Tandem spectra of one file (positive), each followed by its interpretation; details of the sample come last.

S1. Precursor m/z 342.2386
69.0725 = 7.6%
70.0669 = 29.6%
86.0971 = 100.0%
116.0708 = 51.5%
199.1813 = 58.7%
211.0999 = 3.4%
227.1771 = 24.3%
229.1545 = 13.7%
[M+H]+ of C17H31N3O4; a weak lead is Ile-Ile-Pro, CCC(C)C(N)C(=O)NC(C(=O)N1CCCC1C(=O)O)C(C)CC or something close to it. Likely class: Carboxylic acids and derivatives. (p = 0.53). RT 486 s.
Peak formulas, by exact mass: 86.0971 C5H12N+; 116.0708 C5H10NO2+; 199.1813 C11H23N2O+ (loss of C6H9NO3); 227.1771 C12H23N2O2+ (loss of C5H9NO2); 229.1545 C11H21N2O3+ (loss of C6H11NO)
Ranked candidates for C17H31N3O4 [M+H]+: 13% Ile-Ile-Pro, CCC(C)C(N)C(=O)NC(C(=O)N1CCCC1C(=O)O)C(C)CC; 8% Ile-Leu-Pro, CCC(C)C(N)C(=O)NC(CC(C)C)C(=O)N1CCCC1C(=O)O; 5% Leu-Ile-Pro, CCC(C)C(NC(=O)C(N)CC(C)C)C(=O)N1CCCC1C(=O)O; 5% Leu-Leu-Pro, CC(C)CC(N)C(=O)NC(CC(C)C)C(=O)N1CCCC1C(=O)O; 69% not listed

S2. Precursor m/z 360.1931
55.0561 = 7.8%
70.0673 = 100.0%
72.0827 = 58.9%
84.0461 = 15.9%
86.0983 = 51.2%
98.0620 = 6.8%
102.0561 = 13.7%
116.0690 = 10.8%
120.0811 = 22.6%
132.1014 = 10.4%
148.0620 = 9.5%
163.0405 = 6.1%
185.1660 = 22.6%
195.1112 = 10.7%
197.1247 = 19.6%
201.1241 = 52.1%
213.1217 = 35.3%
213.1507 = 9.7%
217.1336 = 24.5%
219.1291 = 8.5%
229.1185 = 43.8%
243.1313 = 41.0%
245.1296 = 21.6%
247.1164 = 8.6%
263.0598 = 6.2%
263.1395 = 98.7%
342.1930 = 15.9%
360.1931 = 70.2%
Ion formula C19H26N3O4+; adduct and structure open. This scan alone may not settle the call. RT 486 s.

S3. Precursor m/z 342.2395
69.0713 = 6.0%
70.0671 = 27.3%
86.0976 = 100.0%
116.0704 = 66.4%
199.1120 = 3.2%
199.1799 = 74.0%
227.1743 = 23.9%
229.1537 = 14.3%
[M+H]+ of C17H31N3O4; a weak lead is Ile-Ile-Pro, CCC(C)C(N)C(=O)NC(C(=O)N1CCCC1C(=O)O)C(C)CC or something close to it. Likely class: Carboxylic acids and derivatives. (p = 0.53). RT 487 s.
Peak formulas, by exact mass: 86.0976 C5H12N+; 116.0704 C5H10NO2+; 199.1799 C11H23N2O+ (loss of C6H9NO3); 227.1743 C12H23N2O2+ (loss of C5H9NO2); 229.1537 C11H21N2O3+ (loss of C6H11NO)
Ranked candidates for C17H31N3O4 [M+H]+: 13% Ile-Ile-Pro, CCC(C)C(N)C(=O)NC(C(=O)N1CCCC1C(=O)O)C(C)CC; 8% Ile-Leu-Pro, CCC(C)C(N)C(=O)NC(CC(C)C)C(=O)N1CCCC1C(=O)O; 5% Leu-Ile-Pro, CCC(C)C(NC(=O)C(N)CC(C)C)C(=O)N1CCCC1C(=O)O; 5% Leu-Leu-Pro, CC(C)CC(N)C(=O)NC(CC(C)C)C(=O)N1CCCC1C(=O)O; 69% not listed

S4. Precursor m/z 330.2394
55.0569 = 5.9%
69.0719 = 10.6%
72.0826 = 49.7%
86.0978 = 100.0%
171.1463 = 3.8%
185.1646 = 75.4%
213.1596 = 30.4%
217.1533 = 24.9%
Ion formula C16H32N3O4+; adduct and structure open. This scan alone may not settle the call. RT 488 s.

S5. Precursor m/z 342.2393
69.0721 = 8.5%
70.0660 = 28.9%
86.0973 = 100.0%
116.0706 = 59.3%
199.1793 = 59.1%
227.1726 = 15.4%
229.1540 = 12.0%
[M+H]+ of C17H31N3O4; a weak lead is Ile-Ile-Pro, CCC(C)C(N)C(=O)NC(C(=O)N1CCCC1C(=O)O)C(C)CC or something close to it. Likely class: Carboxylic acids and derivatives. (p = 0.53). RT 488 s.
Peak formulas, by exact mass: 70.0660 C4H8N+; 86.0973 C5H12N+; 116.0706 C5H10NO2+; 229.1540 C11H21N2O3+ (loss of C6H11NO)
Ranked candidates for C17H31N3O4 [M+H]+: 13% Ile-Ile-Pro, CCC(C)C(N)C(=O)NC(C(=O)N1CCCC1C(=O)O)C(C)CC; 8% Ile-Leu-Pro, CCC(C)C(N)C(=O)NC(CC(C)C)C(=O)N1CCCC1C(=O)O; 5% Leu-Ile-Pro, CCC(C)C(NC(=O)C(N)CC(C)C)C(=O)N1CCCC1C(=O)O; 5% Leu-Leu-Pro, CC(C)CC(N)C(=O)NC(CC(C)C)C(=O)N1CCCC1C(=O)O; 69% not listed

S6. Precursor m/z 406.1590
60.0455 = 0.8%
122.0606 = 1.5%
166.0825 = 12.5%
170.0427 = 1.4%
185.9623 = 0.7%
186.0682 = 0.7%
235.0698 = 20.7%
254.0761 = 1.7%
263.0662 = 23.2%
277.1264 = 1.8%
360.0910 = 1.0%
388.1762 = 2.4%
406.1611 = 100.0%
Tentative composition C17H25N3NaO7+. Another ion of the same compound would help confirm this. (p = 0.77). RT 489 s.
Peak formulas, by exact mass: 122.0606 C7H8NO+; 166.0825 C4H12N3O4+; 170.0427 C5H9NNaO4+; 235.0698 C9H12N2NaO4+ (loss of C8H13NO3); 263.0662 C12H11N2O5+ (loss of C5H14NNaO2); 406.1611 precursor

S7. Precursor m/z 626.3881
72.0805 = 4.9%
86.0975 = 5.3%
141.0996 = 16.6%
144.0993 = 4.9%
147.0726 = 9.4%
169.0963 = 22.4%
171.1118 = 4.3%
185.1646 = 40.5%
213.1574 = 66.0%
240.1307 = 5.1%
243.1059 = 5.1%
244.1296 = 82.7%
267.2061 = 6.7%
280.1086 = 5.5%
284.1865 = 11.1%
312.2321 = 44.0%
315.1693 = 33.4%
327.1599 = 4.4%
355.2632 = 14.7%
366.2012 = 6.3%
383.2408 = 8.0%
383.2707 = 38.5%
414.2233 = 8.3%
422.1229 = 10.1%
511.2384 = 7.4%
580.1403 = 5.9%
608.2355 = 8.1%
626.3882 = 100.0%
Small ions: 86.0975 C5H12N+, 72.0805 C4H10N+. Formula: undetermined. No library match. RT 489 s.

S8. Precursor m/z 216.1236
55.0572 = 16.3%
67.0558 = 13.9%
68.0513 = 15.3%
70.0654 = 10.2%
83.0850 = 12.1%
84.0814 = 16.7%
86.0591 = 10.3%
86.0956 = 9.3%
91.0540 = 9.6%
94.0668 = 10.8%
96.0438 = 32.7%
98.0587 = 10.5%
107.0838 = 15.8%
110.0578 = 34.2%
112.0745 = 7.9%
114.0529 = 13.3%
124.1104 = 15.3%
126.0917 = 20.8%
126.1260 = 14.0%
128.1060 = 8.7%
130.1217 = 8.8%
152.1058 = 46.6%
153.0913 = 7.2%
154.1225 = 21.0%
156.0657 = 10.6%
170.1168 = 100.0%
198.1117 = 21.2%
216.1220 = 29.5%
Precursor loses C5H8O4 to 84.0814, C6H10O4 to 70.0654. Small ions: 86.0956 C5H12N+, 86.0591 C4H8NO+, 84.0814 C5H10N+, 83.0850 C6H11+, 70.0654 C4H8N+. Often a marker: 84.0814 (lysine or pipecolate immonium); isomers are possible. Formula: undetermined. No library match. RT 489 s.

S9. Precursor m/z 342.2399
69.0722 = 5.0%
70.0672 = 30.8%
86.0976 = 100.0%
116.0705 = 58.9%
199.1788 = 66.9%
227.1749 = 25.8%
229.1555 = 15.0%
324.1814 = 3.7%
Small ions: 116.0705 C5H10NO2+, 86.0976 C5H12N+. Often a marker: 86.0976 (leucine or isoleucine immonium); isomers are possible. Formula: undetermined. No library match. RT 490 s.

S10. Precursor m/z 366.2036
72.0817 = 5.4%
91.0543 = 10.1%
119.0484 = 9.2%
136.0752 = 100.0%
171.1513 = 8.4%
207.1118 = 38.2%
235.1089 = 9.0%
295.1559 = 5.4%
[M+H]+ of C18H27N3O5; a weak lead is Ala-Tyr-Leu, CC(C)CC(NC(=O)C(Cc1ccc(O)cc1)NC(=O)C(C)N)C(=O)O or something close to it. (p = 0.52). RT 490 s.
Peak formulas, by exact mass: 72.0817 C4H10N+; 91.0543 C7H7+; 119.0484 C8H7O+; 136.0752 C8H10NO+; 207.1118 C11H15N2O2+ (loss of C7H13NO3); 235.1089 C12H15N2O3+ (loss of C6H13NO2); 295.1559 C16H23O5+ (loss of C2H5N3)

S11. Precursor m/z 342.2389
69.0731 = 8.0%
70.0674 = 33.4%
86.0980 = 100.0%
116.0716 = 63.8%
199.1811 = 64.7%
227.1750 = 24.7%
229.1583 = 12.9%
Ion formula C17H32N3O4+; adduct and structure open. Likely class: Carboxylic acids and derivatives. (p = 1.00). RT 492 s.
Peak formulas, by exact mass: 116.0716 C5H10NO2+; 199.1811 C11H23N2O+ (loss of C6H9NO3); 227.1750 C12H23N2O2+ (loss of C5H9NO2); 229.1583 C16H21O+ (loss of CH11N3O3)

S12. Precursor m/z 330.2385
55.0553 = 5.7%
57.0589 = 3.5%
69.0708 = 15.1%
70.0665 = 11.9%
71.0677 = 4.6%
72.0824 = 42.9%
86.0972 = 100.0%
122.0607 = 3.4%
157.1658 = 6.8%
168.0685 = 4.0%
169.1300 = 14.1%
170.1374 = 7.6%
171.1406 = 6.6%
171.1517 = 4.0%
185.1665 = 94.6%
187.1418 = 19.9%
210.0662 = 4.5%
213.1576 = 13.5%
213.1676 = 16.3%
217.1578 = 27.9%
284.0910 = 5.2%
Ion formula C16H32N3O4+; adduct and structure open. This scan alone may not settle the call. RT 493 s.

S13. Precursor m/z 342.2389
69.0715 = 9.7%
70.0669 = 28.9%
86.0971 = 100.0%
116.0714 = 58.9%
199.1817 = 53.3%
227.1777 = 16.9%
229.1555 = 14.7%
[M+H]+ of C17H31N3O4; a weak lead is Ile-Ile-Pro, CCC(C)C(N)C(=O)NC(C(=O)N1CCCC1C(=O)O)C(C)CC or something close to it. Likely class: Carboxylic acids and derivatives. (p = 0.53). RT 493 s.
Peak formulas, by exact mass: 86.0971 C5H12N+; 116.0714 C5H10NO2+; 199.1817 C11H23N2O+ (loss of C6H9NO3); 229.1555 C11H21N2O3+ (loss of C6H11NO)
Ranked candidates for C17H31N3O4 [M+H]+: 13% Ile-Ile-Pro, CCC(C)C(N)C(=O)NC(C(=O)N1CCCC1C(=O)O)C(C)CC; 8% Ile-Leu-Pro, CCC(C)C(N)C(=O)NC(CC(C)C)C(=O)N1CCCC1C(=O)O; 5% Leu-Ile-Pro, CCC(C)C(NC(=O)C(N)CC(C)C)C(=O)N1CCCC1C(=O)O; 5% Leu-Leu-Pro, CC(C)CC(N)C(=O)NC(CC(C)C)C(=O)N1CCCC1C(=O)O; 69% not listed

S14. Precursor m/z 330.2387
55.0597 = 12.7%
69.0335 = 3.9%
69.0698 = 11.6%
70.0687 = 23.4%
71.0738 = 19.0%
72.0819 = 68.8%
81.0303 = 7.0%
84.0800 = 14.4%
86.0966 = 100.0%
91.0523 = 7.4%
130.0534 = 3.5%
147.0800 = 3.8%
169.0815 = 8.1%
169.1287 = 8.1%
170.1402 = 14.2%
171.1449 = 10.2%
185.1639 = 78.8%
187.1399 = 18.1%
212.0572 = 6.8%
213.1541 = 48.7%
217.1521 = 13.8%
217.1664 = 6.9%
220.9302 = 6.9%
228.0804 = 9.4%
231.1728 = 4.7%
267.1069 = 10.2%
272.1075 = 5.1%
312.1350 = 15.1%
Small ions: 86.0966 C5H12N+, 84.0800 C5H10N+, 72.0819 C4H10N+, 69.0698 C5H9+. Often a marker: 86.0966 (leucine or isoleucine immonium); isomers are possible. Formula candidates: C16H32N3O4+ 0.17. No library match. RT 494 s.

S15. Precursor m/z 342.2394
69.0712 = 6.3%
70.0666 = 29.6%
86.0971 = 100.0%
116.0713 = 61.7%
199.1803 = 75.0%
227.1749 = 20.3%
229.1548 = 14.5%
[M+H]+ of C17H31N3O4; a weak lead is Ile-Ile-Pro, CCC(C)C(N)C(=O)NC(C(=O)N1CCCC1C(=O)O)C(C)CC or something close to it. Likely class: Carboxylic acids and derivatives. (p = 0.53). RT 494 s.
Peak formulas, by exact mass: 86.0971 C5H12N+; 116.0713 C5H10NO2+; 199.1803 C11H23N2O+ (loss of C6H9NO3); 227.1749 C12H23N2O2+ (loss of C5H9NO2); 229.1548 C11H21N2O3+ (loss of C6H11NO)
Ranked candidates for C17H31N3O4 [M+H]+: 13% Ile-Ile-Pro, CCC(C)C(N)C(=O)NC(C(=O)N1CCCC1C(=O)O)C(C)CC; 8% Ile-Leu-Pro, CCC(C)C(N)C(=O)NC(CC(C)C)C(=O)N1CCCC1C(=O)O; 5% Leu-Ile-Pro, CCC(C)C(NC(=O)C(N)CC(C)C)C(=O)N1CCCC1C(=O)O; 5% Leu-Leu-Pro, CC(C)CC(N)C(=O)NC(CC(C)C)C(=O)N1CCCC1C(=O)O; 69% not listed

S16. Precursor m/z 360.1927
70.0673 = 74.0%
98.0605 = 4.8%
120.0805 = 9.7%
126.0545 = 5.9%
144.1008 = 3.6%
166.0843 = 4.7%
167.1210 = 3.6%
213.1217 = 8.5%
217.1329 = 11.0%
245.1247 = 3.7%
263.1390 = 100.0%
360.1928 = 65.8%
[M+H]+ of C19H25N3O4; a weak lead is Pro-Pro-Phe, O=C(O)C(Cc1ccccc1)NC(=O)C1CCCN1C(=O)C1CCCN1 or something close to it. Likely class: Polypeptides. This scan alone may not settle the call. (p = 0.66). RT 494 s.
Peak formulas, by exact mass: 98.0605 C5H8NO+; 120.0805 C8H10N+; 126.0545 C6H8NO2+; 217.1329 C13H17N2O+ (loss of C6H9NO3); 263.1390 C14H19N2O3+ (loss of C5H7NO); 360.1928 precursor
Ranked candidates for C19H25N3O4 [M+H]+: 66% Pro-Pro-Phe, O=C(O)C(Cc1ccccc1)NC(=O)C1CCCN1C(=O)C1CCCN1; 34% not listed

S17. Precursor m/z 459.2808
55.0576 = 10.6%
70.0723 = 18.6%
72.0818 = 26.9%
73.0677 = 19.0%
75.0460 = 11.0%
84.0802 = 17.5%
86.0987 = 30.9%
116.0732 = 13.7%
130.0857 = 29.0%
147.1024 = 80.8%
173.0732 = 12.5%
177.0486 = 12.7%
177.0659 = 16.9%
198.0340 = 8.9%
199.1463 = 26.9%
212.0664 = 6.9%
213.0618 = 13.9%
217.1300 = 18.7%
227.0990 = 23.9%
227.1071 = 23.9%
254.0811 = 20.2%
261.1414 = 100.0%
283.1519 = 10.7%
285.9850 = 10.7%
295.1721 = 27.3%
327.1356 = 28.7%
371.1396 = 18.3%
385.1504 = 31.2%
Small ions: 147.1024 C7H15O3+, 84.0802 C5H10N+, 72.0818 C4H10N+. Often a marker: 84.0802 (lysine or pipecolate immonium); isomers are possible. Formula: undetermined. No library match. RT 494 s.

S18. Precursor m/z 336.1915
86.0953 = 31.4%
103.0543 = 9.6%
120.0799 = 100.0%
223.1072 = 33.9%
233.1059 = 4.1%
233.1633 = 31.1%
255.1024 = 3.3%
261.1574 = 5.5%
[M+H]+ of C17H25N3O4; a weak lead is Leu-Phe-Gly, CC(C)CC(N)C(=O)NC(Cc1ccccc1)C(=O)NCC(=O)O or something close to it. Likely class: Polypeptides. (p = 0.52). RT 495 s.
Peak formulas, by exact mass: 103.0543 C8H7+; 120.0799 C8H10N+; 223.1072 C11H15N2O3+ (loss of C6H11NO)
Ranked candidates for C17H25N3O4 [M+H]+: 38% Leu-Phe-Gly, CC(C)CC(N)C(=O)NC(Cc1ccccc1)C(=O)NCC(=O)O; 7% Ile-Phe-Gly, CCC(C)C(N)C(=O)NC(Cc1ccccc1)C(=O)NCC(=O)O; 55% not listed

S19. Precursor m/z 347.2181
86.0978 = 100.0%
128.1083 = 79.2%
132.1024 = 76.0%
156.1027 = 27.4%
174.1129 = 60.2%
Ion formula C16H31N2O6+; adduct and structure open. Likely class: Carboxylic acids and derivatives. (p = 1.00). RT 495 s.
Peak formulas, by exact mass: 128.1083 C7H14NO+; 132.1024 C6H14NO2+; 156.1027 C8H14NO2+ (loss of C8H17NO4); 174.1129 C8H16NO3+ (loss of C8H15NO3)

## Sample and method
Source given for the study: vinegar
MS platform: Agilent 5977B,  TripleTOF5600
Sample: material: commercial vinegar
Project: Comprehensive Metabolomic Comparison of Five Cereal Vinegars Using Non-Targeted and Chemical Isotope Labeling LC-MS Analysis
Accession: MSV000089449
